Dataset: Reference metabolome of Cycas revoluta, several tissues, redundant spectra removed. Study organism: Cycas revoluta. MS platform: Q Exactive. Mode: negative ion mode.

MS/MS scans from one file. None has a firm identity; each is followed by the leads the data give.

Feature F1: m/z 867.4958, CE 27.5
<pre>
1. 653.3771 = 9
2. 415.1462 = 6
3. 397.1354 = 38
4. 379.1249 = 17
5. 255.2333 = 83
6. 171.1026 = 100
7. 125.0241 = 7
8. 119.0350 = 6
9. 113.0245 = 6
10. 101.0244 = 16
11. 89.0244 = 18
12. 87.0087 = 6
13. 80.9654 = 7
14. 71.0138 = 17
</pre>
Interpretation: Ion formula probably C42H75O18-. Confidence 0.81.
Peak formulas, by exact mass: 653.3771 C31H57O14-; 415.1462 C15H27O13-; 397.1354 C15H25O12-; 379.1249 C15H23O11-; 255.2333 C16H31O2-; 171.1026 C9H15O3-; 125.0241 C6H5O3-; 119.0350 C4H7O4-; 113.0245 C5H5O3-; 101.0244 C4H5O3-; 89.0244 C3H5O3-; 87.0087 C3H3O3-; 71.0138 C3H3O2-

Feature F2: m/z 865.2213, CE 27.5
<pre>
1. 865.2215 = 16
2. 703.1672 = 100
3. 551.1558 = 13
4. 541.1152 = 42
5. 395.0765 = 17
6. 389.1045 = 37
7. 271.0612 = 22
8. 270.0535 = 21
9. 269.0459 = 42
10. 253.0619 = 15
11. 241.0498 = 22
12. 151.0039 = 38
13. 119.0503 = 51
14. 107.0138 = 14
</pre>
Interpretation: Ion C42H41O20-, likely [M-H]- of C42H42O20; structure open. Class: Flavonoids. Confidence 0.84.
Peak formulas, by exact mass: 865.2215 precursor; 703.1672 C36H31O15- (C6H10O5 lost); 551.1558 C29H27O11-; 541.1152 C30H21O10-; 395.0765 C21H15O8-; 389.1045 C23H17O6-; 271.0612 C15H11O5-; 270.0535 C15H10O5-•; 269.0459 C15H9O5-; 119.0503 C8H7O-

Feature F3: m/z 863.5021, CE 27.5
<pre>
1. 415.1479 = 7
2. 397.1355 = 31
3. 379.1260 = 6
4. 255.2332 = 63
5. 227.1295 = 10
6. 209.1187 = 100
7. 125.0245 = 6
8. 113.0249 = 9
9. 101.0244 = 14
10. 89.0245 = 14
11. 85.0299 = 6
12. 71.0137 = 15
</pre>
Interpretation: Ion formula probably C43H75O17-. Confidence 0.62.
Peak formulas, by exact mass: 415.1479 C33H19-; 397.1355 C15H25O12-; 379.1260 C15H23O11-; 255.2332 C16H31O2-; 227.1295 C12H19O4-; 209.1187 C12H17O3-; 125.0245 C6H5O3-; 113.0249 C5H5O3-; 101.0244 C4H5O3-; 89.0245 C3H5O3-; 85.0299 C4H5O2-; 71.0137 C3H3O2-

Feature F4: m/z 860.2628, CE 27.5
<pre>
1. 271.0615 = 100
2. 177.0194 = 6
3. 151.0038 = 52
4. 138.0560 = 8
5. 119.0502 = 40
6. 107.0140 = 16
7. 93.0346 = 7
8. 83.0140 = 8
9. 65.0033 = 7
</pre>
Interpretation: Low-mass fragments fit 138.0560 C7H8NO2-, 93.0346 C6H5O-, 83.0140 C4H3O2-.

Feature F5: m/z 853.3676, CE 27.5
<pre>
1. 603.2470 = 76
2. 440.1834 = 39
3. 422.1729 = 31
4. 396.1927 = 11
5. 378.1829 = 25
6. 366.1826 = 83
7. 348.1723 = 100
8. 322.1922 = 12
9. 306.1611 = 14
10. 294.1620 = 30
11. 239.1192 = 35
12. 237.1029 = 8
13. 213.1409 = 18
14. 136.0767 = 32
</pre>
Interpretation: Low-mass fragments fit 136.0767 C8H10NO-.

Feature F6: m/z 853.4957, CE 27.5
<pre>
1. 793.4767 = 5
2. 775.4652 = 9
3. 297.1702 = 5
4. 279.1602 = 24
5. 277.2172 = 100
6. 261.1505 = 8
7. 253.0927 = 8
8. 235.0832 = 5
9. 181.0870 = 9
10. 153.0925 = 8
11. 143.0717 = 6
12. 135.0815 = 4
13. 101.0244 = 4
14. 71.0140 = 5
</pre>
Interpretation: Ion formula probably C45H73O15-. Confidence 0.80.
Peak formulas, by exact mass: 793.4767 C43H69O13- (C2H4O2 lost); 775.4652 C43H67O12- (C2H6O3 lost); 297.1702 C16H25O5-; 279.1602 C16H23O4-; 277.2172 C18H29O2-; 261.1505 C16H21O3-; 253.0927 C9H17O8-; 235.0832 C9H15O7-; 181.0870 C10H13O3-; 153.0925 C9H13O2-; 143.0717 C7H11O3-; 135.0815 C9H11O-; 101.0244 C4H5O3-; 71.0140 C3H3O2-

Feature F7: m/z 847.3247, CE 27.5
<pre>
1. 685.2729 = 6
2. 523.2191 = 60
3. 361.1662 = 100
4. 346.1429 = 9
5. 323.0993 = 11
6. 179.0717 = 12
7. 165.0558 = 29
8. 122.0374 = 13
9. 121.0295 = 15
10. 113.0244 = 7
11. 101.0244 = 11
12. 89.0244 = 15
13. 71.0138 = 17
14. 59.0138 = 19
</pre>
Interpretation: Ion C38H55O21-, likely [M-H]- of C38H56O21; structure open. Confidence 0.83.
Peak formulas, by exact mass: 685.2729 C32H45O16- (C6H10O5 lost); 523.2191 C26H35O11-; 361.1662 C20H25O6-; 323.0993 C12H19O10-; 179.0717 C10H11O3-; 165.0558 C9H9O3-; 122.0374 C7H6O2-•; 121.0295 C7H5O2-; 113.0244 C5H5O3-; 101.0244 C4H5O3-; 89.0244 C3H5O3-; 71.0138 C3H3O2-; 59.0138 C2H3O2-

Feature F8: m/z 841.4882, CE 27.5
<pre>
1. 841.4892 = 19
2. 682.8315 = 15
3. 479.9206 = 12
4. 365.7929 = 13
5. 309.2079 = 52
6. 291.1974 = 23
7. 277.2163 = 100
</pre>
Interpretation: Ion formula probably C44H74O13P-.

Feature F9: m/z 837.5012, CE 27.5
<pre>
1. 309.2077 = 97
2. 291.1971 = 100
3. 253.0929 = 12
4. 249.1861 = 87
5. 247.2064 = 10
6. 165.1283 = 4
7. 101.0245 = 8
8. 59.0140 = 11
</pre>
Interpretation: Low-mass fragments fit 101.0245 C4H5O3-, 59.0140 C2H3O2-.

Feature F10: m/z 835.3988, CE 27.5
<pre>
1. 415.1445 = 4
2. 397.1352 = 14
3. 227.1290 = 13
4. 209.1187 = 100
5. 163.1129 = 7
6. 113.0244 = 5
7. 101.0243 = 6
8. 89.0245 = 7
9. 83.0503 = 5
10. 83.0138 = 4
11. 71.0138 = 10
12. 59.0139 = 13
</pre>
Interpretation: Low-mass fragments fit 163.1129 C11H15O-, 101.0243 C4H5O3-, 89.0245 C3H5O3-, 83.0503 C5H7O-, 71.0138 C3H3O2-, 59.0139 C2H3O2-.

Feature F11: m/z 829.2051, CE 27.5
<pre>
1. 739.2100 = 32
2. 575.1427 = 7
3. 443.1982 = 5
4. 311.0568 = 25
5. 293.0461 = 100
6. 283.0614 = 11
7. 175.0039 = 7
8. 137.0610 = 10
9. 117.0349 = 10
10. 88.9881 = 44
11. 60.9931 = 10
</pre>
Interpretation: Ion formula probably C35H41O23-. Confidence 0.85.
Peak formulas, by exact mass: 739.2100 C33H39O19- (C2H2O4 lost); 575.1427 C27H27O14-; 311.0568 C17H11O6-; 293.0461 C17H9O5-; 283.0614 C16H11O5-; 137.0610 C8H9O2-; 117.0349 C8H5O-; 88.9881 C2HO4-; 60.9931 CHO3-

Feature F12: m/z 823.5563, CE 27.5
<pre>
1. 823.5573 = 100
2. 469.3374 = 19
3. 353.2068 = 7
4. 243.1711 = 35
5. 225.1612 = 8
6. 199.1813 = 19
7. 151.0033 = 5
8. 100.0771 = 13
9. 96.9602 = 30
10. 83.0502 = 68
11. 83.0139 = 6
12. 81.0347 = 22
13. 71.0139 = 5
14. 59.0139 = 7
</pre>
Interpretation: Low-mass fragments fit 100.0771 C5H10NO-, 83.0502 C5H7O-, 83.0139 C4H3O2-, 81.0347 C5H5O-, 71.0139 C3H3O2-, 59.0139 C2H3O2-.

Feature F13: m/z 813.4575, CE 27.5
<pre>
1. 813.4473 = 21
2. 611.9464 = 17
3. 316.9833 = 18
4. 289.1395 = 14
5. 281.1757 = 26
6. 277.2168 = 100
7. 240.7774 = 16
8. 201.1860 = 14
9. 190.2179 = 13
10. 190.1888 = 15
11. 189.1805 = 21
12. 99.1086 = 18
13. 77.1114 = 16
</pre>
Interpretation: Ion formula probably C42H70O13P-.

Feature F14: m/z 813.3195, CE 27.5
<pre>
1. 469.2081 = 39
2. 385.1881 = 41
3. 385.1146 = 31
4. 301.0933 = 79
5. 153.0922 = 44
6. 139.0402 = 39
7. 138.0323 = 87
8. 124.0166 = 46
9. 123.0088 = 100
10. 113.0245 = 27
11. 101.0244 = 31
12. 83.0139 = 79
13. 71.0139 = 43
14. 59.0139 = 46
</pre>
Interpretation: Low-mass fragments fit 139.0402 C7H7O3-, 113.0245 C5H5O3-, 101.0244 C4H5O3-, 83.0139 C4H3O2-, 71.0139 C3H3O2-, 59.0139 C2H3O2-. Commonly read as 113.0245 (hexuronic acid or hexose fragment), though other structures fit.

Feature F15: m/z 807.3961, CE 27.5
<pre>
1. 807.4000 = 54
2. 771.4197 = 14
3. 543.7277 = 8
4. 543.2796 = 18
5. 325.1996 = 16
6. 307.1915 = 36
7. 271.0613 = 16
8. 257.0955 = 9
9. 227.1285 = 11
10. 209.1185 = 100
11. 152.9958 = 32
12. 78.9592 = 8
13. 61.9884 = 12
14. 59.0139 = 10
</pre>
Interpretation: Neutral losses: HCl to 771.4197. Low-mass fragments fit 59.0139 C2H3O2-.

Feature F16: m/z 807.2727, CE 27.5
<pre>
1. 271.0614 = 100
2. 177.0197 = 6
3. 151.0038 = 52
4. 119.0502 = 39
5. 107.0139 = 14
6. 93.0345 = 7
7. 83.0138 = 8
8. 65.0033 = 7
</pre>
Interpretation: Low-mass fragments fit 93.0345 C6H5O-, 83.0138 C4H3O2-.

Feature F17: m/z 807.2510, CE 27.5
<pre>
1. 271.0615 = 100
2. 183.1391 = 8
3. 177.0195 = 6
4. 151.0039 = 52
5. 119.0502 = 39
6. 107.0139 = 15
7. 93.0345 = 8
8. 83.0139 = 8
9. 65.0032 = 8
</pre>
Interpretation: Ion formula probably C41H43O17-. Confidence 0.58.
Peak formulas, by exact mass: 271.0615 C15H11O5-; 183.1391 C11H19O2-; 177.0195 C9H5O4-; 119.0502 C8H7O-; 93.0345 C6H5O-; 83.0139 C4H3O2-; 65.0032 C4HO-

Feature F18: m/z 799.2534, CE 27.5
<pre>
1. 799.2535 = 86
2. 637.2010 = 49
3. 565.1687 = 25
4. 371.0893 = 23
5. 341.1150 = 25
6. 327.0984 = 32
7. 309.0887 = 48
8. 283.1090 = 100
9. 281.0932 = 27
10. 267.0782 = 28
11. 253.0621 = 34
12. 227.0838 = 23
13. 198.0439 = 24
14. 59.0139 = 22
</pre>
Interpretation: Neutral losses: C6H10O5 to 637.2010. Low-mass fragments fit 59.0139 C2H3O2-.

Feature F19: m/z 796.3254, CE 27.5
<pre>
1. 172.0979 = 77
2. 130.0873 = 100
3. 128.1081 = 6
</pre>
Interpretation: Low-mass fragments fit 172.0979 C8H14NO3-, 130.0873 C6H12NO2-, 128.1081 C7H14NO-.

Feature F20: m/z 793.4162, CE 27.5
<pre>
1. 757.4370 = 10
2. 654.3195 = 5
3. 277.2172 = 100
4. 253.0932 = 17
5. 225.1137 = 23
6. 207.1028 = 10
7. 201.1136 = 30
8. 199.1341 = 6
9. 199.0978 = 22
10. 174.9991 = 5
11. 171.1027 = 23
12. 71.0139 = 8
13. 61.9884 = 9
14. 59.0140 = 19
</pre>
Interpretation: Low-mass fragments fit 171.1027 C9H15O3-, 71.0139 C3H3O2-, 59.0140 C2H3O2-.

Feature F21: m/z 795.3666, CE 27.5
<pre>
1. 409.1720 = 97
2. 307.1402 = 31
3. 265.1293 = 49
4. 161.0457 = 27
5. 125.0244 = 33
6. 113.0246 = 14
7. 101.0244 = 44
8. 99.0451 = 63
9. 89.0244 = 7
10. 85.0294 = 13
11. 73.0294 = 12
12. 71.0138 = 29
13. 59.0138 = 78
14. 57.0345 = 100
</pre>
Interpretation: Ion formula probably C36H59O19-. Confidence 0.58.
Peak formulas, by exact mass: 409.1720 C17H29O11-; 307.1402 C13H23O8-; 265.1293 C11H21O7-; 161.0457 C6H9O5-; 125.0244 C6H5O3-; 113.0246 C5H5O3-; 101.0244 C4H5O3-; 99.0451 C5H7O2-; 89.0244 C3H5O3-; 85.0294 C4H5O2-; 73.0294 C3H5O2-; 71.0138 C3H3O2-; 59.0138 C2H3O2-; 57.0345 C3H5O-

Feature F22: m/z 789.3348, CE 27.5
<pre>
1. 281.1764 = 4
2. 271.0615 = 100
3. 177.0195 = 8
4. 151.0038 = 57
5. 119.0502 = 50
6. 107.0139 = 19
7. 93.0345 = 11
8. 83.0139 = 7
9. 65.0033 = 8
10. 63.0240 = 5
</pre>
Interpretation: Low-mass fragments fit 93.0345 C6H5O-, 83.0139 C4H3O2-.

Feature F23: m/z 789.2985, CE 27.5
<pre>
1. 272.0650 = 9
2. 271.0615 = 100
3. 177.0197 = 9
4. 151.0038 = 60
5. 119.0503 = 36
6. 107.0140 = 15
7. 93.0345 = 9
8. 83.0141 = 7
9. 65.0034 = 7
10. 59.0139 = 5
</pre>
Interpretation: Low-mass fragments fit 93.0345 C6H5O-, 83.0141 C4H3O2-, 59.0139 C2H3O2-.

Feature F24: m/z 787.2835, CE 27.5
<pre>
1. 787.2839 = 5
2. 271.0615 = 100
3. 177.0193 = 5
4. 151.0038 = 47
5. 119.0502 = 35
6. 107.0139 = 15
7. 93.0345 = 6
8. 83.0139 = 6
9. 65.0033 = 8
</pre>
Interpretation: Low-mass fragments fit 93.0345 C6H5O-, 83.0139 C4H3O2-.

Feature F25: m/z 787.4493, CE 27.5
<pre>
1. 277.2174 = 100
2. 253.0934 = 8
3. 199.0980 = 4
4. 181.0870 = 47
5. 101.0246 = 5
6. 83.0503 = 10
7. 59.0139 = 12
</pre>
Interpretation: Low-mass fragments fit 83.0503 C5H7O-, 59.0139 C2H3O2-.

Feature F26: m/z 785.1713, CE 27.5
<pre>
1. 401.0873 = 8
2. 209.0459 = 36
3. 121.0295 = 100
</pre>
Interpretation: [M-H]- of C40H34O17; best candidate, uncertain: O=C(O)c1ccc(C(=O)OCCOC(=O)c2ccc(C(=O)OCCOC(=O)c3ccc(C(=O)OCCOC(=O)c4ccc(C(=O)OCCO)cc4)cc3)cc2)cc1. Confidence 0.67.
Chance of each structure for C40H34O17 [M-H]-: O=C(O)c1ccc(C(=O)OCCOC(=O)c2ccc(C(=O)OCCOC(=O)c3ccc(C(=O)OCCOC(=O)c4ccc(C(=O)OCCO)cc4)cc3)cc2)cc1 67%; something else 33%
Peak formulas, by exact mass: 401.0873 C20H17O9-; 209.0459 C10H9O5-; 121.0295 C7H5O2-

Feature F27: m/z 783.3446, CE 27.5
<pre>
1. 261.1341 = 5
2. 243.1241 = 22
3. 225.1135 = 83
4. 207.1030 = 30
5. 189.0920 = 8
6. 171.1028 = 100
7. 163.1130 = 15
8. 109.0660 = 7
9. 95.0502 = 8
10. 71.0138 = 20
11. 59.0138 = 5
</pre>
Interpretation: Low-mass fragments fit 171.1028 C9H15O3-, 163.1130 C11H15O-, 109.0660 C7H9O-, 95.0502 C6H7O-, 71.0138 C3H3O2-.

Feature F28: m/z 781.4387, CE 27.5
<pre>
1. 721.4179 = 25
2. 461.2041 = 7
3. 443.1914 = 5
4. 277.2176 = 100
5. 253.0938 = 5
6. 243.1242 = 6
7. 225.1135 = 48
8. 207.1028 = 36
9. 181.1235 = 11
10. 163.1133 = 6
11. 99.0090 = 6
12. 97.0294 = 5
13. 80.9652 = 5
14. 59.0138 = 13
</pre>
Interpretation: Ion formula probably C41H65O14-. Confidence 0.58.
Peak formulas, by exact mass: 721.4179 C39H61O12- (C2H4O2 lost); 461.2041 C21H33O11-; 443.1914 C21H31O10-; 277.2176 C18H29O2-; 253.0938 C9H17O8-; 243.1242 C12H19O5-; 225.1135 C12H17O4-; 207.1028 C12H15O3-; 181.1235 C11H17O2-; 163.1133 C11H15O-; 99.0090 C4H3O3-; 97.0294 C5H5O2-; 59.0138 C2H3O2-

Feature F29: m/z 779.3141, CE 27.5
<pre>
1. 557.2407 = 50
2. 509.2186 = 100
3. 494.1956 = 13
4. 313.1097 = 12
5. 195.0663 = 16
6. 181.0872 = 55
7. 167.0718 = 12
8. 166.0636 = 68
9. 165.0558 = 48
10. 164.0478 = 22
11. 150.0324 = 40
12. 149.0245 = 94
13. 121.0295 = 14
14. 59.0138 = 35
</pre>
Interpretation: Low-mass fragments fit 167.0718 C9H11O3-, 59.0138 C2H3O2-.
